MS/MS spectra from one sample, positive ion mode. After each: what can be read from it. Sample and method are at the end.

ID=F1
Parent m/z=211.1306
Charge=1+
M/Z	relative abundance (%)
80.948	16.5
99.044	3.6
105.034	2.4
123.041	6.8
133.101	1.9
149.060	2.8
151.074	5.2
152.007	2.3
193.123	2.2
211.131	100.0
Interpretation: The ion is C10H20NaO3+. This ion alone may not settle the call. It comes off at 3.8 min.

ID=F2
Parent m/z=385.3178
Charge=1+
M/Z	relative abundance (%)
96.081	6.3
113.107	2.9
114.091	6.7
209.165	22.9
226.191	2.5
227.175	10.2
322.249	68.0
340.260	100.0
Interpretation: Formula candidates: C20H41N4O3+ (100% of fragment height). The first would be C20H40N4O3 as [M+H]+. Assuming C20H41N4O3+: fragment formulas: 340.260 C18H34N3O3+, 322.249 C18H32N3O2+, 227.175 C12H23N2O2+, 209.165 C12H21N2O+, 114.091 C6H12NO+, 96.081 C6H10N+. Neutral losses: C2H7N to 340.260. It comes off at 3.8 min.

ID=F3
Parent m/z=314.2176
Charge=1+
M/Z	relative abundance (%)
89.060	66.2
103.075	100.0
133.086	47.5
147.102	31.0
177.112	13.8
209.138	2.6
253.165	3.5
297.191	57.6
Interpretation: [M+NH4]+ of C13H28O7, probably hexaethylene glycol monomethyl ether, COCCOCCOCCOCCOCCOCCO. It comes off at 3.7 min.
Peak assignments: 89.060: C4H9O2+; 103.075: C5H11O2+; 133.086: C6H13O3+; 147.102: C7H15O3+; 297.191: C13H29O7+ (NH3 lost)
Ranked candidates for C13H28O7 [M+NH4]+: hexaethylene glycol monomethyl ether, COCCOCCOCCOCCOCCOCCO, p=0.80; not listed, p=0.20

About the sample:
Instrument: Q Exactive
Sample: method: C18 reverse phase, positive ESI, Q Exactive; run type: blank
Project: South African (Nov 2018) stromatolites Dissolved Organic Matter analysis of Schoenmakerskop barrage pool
